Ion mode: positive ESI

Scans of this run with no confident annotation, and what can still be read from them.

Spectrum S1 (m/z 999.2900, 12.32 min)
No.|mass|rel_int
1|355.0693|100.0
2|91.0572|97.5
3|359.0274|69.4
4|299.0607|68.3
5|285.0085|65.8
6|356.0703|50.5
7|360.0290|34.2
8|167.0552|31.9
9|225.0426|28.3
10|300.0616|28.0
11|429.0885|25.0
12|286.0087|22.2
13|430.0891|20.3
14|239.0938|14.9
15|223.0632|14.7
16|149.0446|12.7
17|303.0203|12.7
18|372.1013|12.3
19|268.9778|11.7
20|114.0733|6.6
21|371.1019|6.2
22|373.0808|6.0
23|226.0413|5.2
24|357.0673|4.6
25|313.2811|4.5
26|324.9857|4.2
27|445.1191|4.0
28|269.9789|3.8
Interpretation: Likely siloxane background ion.

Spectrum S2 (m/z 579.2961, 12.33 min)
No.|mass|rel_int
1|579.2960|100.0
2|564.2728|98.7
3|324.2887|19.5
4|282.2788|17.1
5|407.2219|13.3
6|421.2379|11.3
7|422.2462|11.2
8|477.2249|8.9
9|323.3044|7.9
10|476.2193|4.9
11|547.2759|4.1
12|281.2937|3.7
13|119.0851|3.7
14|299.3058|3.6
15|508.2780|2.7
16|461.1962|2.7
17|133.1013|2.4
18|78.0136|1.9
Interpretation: Ion formula probably C35H39N4O4+.

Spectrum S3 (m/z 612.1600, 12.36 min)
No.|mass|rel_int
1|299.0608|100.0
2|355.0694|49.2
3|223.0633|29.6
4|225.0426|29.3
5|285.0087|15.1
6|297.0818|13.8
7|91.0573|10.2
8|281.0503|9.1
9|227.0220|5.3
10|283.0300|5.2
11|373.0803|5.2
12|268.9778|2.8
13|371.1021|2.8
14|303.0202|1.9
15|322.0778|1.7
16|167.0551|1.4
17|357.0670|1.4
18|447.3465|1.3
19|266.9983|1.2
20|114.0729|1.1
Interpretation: Likely siloxane background ion.
